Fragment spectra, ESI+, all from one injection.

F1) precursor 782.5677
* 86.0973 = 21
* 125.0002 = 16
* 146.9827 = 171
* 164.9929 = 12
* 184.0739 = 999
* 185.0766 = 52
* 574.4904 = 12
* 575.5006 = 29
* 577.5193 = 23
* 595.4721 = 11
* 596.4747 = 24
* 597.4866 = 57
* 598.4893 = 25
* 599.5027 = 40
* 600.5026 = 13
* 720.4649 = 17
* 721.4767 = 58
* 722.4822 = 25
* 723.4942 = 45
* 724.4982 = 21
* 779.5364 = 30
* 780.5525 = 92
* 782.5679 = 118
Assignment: Ion formula C42H82NNaO8P+; adduct and structure open. Class: Glycerophospholipids. This scan alone may not settle the call. Confidence 0.97. RT 8.4 min.
Peaks:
146.9827: C2H5NaO4P+
599.5027: C37H68NaO4+
723.4942: C39H73NaO8P+ loss of C3H9N
782.5679: C42H82NNaO8P+ precursor

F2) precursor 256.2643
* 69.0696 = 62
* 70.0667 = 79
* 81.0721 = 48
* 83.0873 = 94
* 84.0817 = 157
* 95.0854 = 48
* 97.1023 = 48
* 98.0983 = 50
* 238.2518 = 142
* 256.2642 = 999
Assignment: Ion formula C16H34NO+; adduct and structure open. This scan alone may not settle the call. RT 8.7 min.

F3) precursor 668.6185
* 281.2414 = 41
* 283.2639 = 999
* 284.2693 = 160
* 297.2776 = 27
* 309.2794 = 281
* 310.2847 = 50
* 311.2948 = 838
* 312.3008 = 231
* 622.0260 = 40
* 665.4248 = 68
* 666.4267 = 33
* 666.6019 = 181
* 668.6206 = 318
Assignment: Candidate ion formulas, none certain: C41H82NO5+ 0.83. Assuming C41H82NO5+: assigned ions: 311.2948 C20H39O2+, 309.2794 C20H37O2+, 283.2639 C18H35O2+. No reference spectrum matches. RT 8.7 min.

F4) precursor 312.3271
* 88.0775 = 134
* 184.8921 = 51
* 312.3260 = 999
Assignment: Ion formula C20H42NO+; adduct and structure open. This scan alone may not settle the call. RT 8.8 min.

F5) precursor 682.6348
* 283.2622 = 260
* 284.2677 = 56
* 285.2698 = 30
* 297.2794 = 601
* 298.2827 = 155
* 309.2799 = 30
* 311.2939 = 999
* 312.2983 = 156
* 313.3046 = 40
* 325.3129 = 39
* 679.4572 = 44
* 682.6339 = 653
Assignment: Ion formula C42H84NO5+; adduct and structure open. This scan alone may not settle the call. RT 8.9 min.

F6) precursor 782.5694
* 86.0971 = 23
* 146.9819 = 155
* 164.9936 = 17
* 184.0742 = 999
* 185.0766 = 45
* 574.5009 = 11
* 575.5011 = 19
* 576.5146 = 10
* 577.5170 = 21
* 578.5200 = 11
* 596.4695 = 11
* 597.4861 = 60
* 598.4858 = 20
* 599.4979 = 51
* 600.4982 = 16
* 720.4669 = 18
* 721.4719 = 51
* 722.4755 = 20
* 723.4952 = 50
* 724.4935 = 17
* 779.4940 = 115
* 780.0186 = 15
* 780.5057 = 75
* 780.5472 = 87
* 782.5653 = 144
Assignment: Ion formula C42H82NNaO8P+; adduct and structure open. Class: Glycerophospholipids. This scan alone may not settle the call. Confidence 0.96. RT 8.9 min.
Peaks:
146.9819: C2H5NaO4P+
723.4952: C39H73NaO8P+ loss of C3H9N
782.5653: C42H82NNaO8P+ precursor

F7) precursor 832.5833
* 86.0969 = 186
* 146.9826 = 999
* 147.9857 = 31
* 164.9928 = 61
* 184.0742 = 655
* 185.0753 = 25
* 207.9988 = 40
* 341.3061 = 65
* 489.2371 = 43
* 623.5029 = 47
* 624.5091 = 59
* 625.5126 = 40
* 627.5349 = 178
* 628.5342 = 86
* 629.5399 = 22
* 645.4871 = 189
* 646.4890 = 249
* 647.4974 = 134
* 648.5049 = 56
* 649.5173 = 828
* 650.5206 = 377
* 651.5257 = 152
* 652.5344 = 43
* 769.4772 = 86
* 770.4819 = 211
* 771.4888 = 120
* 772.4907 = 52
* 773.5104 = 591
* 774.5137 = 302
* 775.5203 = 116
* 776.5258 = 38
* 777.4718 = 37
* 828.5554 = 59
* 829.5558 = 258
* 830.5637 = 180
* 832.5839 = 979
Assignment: Ion formula probably C46H84NNaO8P+. Class: Glycerophospholipids. Confidence 0.61. RT 8.9 min.
Peaks:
86.0969: C5H12N+
146.9826: C2H5NaO4P+
164.9928: C2H7NaO5P+
207.9988: C3H8NNaO6P+
341.3061: C21H41O3+
624.5091: C35H72NNaO4P+
628.5342: C40H70NO4+
652.5344: C42H70NO4+
773.5104: C43H75NaO8P+ loss of C3H9N
832.5839: C46H84NNaO8P+ precursor

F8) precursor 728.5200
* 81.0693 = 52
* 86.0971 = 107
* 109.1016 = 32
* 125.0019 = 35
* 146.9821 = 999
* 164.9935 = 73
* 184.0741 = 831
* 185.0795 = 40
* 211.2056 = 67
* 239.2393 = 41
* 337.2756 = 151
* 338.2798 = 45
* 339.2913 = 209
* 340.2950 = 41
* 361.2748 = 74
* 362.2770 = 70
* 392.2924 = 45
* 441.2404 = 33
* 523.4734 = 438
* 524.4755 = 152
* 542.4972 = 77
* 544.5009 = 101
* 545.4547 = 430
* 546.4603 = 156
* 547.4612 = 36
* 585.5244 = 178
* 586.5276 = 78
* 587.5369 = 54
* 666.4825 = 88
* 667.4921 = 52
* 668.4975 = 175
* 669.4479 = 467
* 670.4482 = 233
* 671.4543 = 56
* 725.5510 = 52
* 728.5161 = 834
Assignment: Mass differences fit C3H9N to 669.4479. Low-mass fragments fit 86.0971 C5H12N+. No confident formula. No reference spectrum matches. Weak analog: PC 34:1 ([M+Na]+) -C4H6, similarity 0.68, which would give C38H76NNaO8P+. RT 9.0 min.

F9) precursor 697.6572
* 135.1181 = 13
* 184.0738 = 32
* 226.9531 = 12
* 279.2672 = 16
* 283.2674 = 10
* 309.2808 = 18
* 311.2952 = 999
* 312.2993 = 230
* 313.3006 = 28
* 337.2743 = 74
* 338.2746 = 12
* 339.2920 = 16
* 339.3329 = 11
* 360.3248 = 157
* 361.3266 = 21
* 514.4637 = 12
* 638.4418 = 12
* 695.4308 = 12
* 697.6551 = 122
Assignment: Ion formula probably C44H86N2NaO2+. This scan alone may not settle the call. Confidence 0.64. RT 9.2 min.
Peaks:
311.2952: C20H39O2+
360.3248: C22H43NNaO+
697.6551: C44H86N2NaO2+ precursor

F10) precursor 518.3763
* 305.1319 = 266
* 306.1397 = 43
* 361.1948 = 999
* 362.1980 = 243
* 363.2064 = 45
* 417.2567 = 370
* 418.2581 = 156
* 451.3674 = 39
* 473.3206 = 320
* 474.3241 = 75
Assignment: Mass differences fit C2H7N to 473.3206. Candidate ion formulas, none certain: C31H53NO3P+ 0.11. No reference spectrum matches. RT 9.2 min.

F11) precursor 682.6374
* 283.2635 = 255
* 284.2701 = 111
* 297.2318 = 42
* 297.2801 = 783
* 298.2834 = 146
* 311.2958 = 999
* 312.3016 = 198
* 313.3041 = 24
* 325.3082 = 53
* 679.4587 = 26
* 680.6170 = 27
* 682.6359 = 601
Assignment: Ion formula probably C42H84NO5+. Confidence 0.64. RT 9.3 min.
Chance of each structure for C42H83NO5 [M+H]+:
CCCCCCCCCCCCCCCCCC(=O)OCCN(CCO)CCOC(=O)CCCCCCCCCCCCCCCCC 0.30
not listed 0.70
Peaks:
283.2635: C18H35O2+
297.2801: C19H37O2+
311.2958: C20H39O2+
682.6359: C42H84NO5+ precursor

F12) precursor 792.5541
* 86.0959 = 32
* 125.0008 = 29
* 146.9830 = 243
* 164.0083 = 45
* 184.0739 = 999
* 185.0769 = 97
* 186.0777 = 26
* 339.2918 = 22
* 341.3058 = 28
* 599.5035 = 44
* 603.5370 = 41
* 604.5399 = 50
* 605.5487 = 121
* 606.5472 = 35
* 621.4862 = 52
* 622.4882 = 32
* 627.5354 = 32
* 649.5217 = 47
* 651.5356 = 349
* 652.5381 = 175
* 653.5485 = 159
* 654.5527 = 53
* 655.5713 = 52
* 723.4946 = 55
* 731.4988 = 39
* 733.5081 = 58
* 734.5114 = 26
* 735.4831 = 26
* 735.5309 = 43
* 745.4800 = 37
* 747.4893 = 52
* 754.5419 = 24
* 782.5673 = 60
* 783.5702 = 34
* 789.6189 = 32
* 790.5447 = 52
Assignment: Ion formula C45H79NO8P+; adduct and structure open. Class: Glycerophospholipids. This scan alone may not settle the call. Confidence 0.91. RT 9.3 min.
Peaks:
184.0739: C5H15NO4P+
599.5035: C39H67O4+
603.5370: C39H71O4+
621.4862: C34H70O7P+
655.5713: C43H75O4+

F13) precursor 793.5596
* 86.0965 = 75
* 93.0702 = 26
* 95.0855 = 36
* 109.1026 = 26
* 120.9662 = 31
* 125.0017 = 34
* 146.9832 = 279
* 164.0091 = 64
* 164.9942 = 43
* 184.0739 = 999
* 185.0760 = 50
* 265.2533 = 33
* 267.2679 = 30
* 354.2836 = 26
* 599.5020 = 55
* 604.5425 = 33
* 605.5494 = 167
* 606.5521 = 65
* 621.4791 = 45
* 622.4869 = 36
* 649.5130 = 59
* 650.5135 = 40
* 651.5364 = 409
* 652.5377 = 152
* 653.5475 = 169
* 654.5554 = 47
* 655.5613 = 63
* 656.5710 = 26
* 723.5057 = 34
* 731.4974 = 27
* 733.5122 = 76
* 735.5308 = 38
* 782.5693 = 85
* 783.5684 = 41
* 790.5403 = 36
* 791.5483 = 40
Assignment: Ion formula probably C45H79NO8P+. The selected precursor is its M+1 isotope peak. Confidence 0.80. RT 9.4 min.

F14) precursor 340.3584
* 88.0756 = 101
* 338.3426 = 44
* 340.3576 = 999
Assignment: Likely formula C22H45NO ([M+H]+, ion C22H46NO+). Confidence 0.93. RT 9.4 min.
Chance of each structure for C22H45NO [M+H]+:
4-octadecylmorpholine, CCCCCCCCCCCCCCCCCCN1CCOCC1 0.15
N-octadecylbutanamide, CCCCCCCCCCCCCCCCCCNC(=O)CCC 0.04
not listed 0.81
Peaks:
88.0756: C4H10NO+
340.3576: C22H46NO+ precursor

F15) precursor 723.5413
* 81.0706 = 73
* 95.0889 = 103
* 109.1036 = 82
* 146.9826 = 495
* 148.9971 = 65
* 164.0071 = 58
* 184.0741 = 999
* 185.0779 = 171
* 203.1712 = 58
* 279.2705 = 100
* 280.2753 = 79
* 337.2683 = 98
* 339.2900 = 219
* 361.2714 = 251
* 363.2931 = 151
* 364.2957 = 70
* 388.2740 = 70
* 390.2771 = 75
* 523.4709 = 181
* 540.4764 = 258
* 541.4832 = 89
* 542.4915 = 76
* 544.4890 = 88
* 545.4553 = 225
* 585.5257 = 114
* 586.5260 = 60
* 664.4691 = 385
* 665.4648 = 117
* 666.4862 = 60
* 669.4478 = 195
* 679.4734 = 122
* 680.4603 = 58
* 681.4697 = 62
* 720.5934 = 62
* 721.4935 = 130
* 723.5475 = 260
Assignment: Ion formula C39H77N2NaO6P+; adduct and structure open. Class: Sphingolipids. This scan alone may not settle the call. Confidence 0.94. RT 9.4 min.
Peaks:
81.0706: C6H9+
146.9826: C2H5NaO4P+
279.2705: C19H35O+
540.4764: C34H63NNaO2+
542.4915: C34H65NNaO2+
664.4691: C36H68NNaO6P+ loss of C3H9N
665.4648: C35H67N2NaO6P+ loss of C4H10
666.4862: C36H70NNaO6P+ loss of C3H7N
723.5475: C39H77N2NaO6P+ precursor

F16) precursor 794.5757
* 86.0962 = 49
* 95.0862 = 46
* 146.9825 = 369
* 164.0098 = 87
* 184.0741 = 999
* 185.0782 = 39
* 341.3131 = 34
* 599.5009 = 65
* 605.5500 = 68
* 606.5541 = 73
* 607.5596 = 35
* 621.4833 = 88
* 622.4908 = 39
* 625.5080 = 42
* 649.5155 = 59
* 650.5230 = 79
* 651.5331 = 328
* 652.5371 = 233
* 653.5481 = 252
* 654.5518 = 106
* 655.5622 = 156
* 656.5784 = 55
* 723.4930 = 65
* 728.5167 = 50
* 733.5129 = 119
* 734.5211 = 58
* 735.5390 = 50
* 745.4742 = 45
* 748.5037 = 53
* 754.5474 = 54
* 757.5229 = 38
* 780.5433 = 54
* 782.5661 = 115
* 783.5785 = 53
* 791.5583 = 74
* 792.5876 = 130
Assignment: Likely formula C45H80NO8P ([M+H]+, ion C45H81NO8P+). Class: Glycerophospholipids. Confidence 0.83. RT 9.4 min.
Peaks:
86.0962: C5H12N+
95.0862: C7H11+
184.0741: C5H15NO4P+
651.5331: C36H76O7P+
735.5390: C43H76O7P+ loss of C2H5NO

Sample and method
Source: Mus musculus
Acquired on: impact
Preparation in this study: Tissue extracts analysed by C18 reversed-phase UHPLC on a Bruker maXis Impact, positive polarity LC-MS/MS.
Material: cervix
Method: C18 RP-UHPLC positive maXis Impact
MassIVE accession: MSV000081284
